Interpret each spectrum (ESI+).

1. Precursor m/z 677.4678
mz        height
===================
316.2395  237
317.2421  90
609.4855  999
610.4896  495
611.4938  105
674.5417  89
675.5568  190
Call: Tentative formulas, best first: C36H71O7P2+ (79% of fragment height). Observed at 11.1 min.

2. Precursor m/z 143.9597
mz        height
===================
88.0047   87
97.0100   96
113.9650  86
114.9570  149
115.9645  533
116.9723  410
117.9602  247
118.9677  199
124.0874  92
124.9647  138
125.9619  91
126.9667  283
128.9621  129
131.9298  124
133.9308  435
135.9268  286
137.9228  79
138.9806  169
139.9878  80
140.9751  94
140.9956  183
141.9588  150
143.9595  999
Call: Likely inorganic or metal-containing ion. Estimated probability 0.80. Observed at 12.2 min.

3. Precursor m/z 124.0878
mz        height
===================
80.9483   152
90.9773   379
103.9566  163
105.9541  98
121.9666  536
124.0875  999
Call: Best ion formula, uncertain: C6H10N3+. A better scan would help confirm this. Observed at 12.1 min.

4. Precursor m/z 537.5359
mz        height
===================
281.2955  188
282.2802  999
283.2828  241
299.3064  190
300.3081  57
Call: Tentatively N-[2-(hexadecanoylamino)ethyl]hexadecanamide, CCCCCCCCCCCCCCCC(=O)NCCNC(=O)CCCCCCCCCCCCCCC or a related isomer (C34H68N2O2, [M+H]+). Class: Fatty Acyls. Estimated probability 0.68. Observed at 11.3 min.
Chance of each structure for C34H68N2O2 [M+H]+: N-[2-(hexadecanoylamino)ethyl]hexadecanamide, CCCCCCCCCCCCCCCC(=O)NCCNC(=O)CCCCCCCCCCCCCCC: 0.68 | not listed: 0.32
Peak assignments: 299.3064 C18H39N2O+ | 282.2802 C18H36NO+ | 281.2955 C18H37N2+

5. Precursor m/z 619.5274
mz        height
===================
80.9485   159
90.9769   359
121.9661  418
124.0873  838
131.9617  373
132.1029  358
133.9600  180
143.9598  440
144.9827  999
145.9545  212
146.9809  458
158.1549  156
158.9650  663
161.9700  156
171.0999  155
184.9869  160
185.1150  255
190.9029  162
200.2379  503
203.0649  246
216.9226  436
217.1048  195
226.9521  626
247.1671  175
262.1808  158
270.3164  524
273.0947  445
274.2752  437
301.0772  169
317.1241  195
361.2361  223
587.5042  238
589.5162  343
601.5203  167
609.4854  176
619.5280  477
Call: Best ion formula, uncertain: C37H72NaO5+. This ion alone may not settle the call. Much of the strong signal is not assigned to this ion. Observed at 10.9 min.

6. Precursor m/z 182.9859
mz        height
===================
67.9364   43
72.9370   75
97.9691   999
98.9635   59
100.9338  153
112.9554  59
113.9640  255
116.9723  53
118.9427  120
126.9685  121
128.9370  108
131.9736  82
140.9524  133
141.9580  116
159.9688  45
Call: Likely inorganic or metal-containing ion. Estimated probability 0.80. Observed at 12.3 min.

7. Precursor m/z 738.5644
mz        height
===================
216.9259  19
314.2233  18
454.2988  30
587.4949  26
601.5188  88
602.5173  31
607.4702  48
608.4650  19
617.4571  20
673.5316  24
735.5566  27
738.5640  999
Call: Tentatively CCCCCCCCCCCCCCCCCC(=O)OC1CCC2(C)C(CCC3C2CC(O)C2(C)C(C(C)CCC(=O)NCC(=O)O)CCC32)C1 or a related isomer (C44H77NO6, [M+Na]+). Class: Steroids and steroid derivatives. This ion alone may not settle the call. Estimated probability 0.52. Observed at 10.7 min.
Peak assignments: 738.5640 precursor | 608.4650 C37H63NNaO4+ | 607.4702 C38H64NaO4+ | 454.2988 C26H41NNaO4+

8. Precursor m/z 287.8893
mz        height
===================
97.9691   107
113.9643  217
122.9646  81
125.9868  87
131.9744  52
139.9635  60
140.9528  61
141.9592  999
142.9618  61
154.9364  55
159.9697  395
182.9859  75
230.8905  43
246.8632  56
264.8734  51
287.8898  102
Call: Likely inorganic or metal-containing ion. Estimated probability 0.80. Observed at 12.4 min.

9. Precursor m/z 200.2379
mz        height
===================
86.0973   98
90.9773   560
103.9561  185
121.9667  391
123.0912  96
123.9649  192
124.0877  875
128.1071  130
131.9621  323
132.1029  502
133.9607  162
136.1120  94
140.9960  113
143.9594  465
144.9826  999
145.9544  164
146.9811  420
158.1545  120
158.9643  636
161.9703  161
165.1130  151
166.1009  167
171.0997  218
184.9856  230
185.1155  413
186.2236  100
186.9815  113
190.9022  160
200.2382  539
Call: Best ion formula, uncertain: C13H30N+. A better scan would help confirm this. Much of the strong signal is not assigned to this ion. Observed at 11.6 min.

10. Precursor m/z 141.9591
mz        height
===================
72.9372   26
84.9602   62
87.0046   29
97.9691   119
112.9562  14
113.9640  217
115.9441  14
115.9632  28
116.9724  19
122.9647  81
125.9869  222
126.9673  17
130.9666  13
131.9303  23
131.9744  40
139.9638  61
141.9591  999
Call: Likely inorganic or metal-containing ion. A better scan would help confirm this. Estimated probability 0.74. Observed at 12.3 min.

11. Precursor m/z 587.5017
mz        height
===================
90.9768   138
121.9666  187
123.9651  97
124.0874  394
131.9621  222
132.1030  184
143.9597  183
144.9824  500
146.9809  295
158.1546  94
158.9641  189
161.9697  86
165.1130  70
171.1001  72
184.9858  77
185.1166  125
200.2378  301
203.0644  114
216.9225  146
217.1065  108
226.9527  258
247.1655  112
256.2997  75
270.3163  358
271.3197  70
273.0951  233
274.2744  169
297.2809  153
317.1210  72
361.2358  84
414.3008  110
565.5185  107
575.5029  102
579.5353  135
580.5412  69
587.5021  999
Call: Best ion formula, uncertain: C36H68NaO4+. A better scan would help confirm this. Much of the strong signal is not assigned to this ion. Observed at 10.7 min.

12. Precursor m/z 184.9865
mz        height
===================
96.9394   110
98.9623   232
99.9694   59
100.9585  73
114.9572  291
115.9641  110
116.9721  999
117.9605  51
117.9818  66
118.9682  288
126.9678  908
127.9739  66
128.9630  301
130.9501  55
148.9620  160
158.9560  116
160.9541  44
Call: Likely inorganic or metal-containing ion. Estimated probability 0.80. Observed at 12.2 min.

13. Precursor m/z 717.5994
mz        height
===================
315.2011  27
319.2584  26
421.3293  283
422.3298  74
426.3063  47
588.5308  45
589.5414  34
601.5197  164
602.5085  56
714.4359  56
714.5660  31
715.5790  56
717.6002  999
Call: Tentative formulas, best first: C40H81N2O8+ (86% of fragment height). Observed at 11.2 min.

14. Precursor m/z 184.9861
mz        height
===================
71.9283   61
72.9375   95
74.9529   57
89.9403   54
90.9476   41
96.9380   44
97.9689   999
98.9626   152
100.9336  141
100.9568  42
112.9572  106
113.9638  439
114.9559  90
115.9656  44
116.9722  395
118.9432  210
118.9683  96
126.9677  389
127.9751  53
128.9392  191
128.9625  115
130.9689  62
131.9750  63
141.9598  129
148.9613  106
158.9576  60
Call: Likely inorganic or metal-containing ion. Estimated probability 0.80. Observed at 12.3 min.

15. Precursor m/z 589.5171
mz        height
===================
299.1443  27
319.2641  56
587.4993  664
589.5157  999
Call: Likely inorganic or metal-containing ion. A better scan would help confirm this. Estimated probability 0.76. Observed at 10.9 min.

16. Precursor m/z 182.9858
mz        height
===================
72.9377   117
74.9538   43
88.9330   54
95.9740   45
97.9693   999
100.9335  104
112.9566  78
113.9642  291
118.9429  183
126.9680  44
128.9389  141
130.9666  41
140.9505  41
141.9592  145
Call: Likely inorganic or metal-containing ion. Estimated probability 0.80. Observed at 12.4 min.

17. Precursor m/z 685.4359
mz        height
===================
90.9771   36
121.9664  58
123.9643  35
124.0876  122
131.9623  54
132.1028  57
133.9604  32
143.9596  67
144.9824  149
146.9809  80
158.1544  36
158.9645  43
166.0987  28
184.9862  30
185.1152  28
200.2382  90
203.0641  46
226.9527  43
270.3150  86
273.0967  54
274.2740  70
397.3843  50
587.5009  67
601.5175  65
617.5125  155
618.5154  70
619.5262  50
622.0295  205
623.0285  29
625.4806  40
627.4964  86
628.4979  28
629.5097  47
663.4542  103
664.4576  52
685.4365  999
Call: The ion is C42H63NaO4P+. This ion alone may not settle the call. Observed at 10.9 min.

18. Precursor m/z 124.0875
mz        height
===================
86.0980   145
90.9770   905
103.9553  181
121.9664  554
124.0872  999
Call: The ion is C6H10N3+. A better scan would help confirm this. Much of the strong signal is not assigned to this ion. Observed at 12.0 min.

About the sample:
Species: Homo sapiens
MS platform: maXis
Preparation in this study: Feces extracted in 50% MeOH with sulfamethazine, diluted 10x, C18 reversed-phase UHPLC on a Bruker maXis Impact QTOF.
Material: feces
Treatment: no buffer
Extract: 50% methanol
Clinical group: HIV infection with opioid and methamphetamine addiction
Method: C18 RP-UHPLC, Bruker maXis Impact
Dataset: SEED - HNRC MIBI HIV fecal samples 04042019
Keywords: CMI, SEED, HIV, fecal, Human
Repository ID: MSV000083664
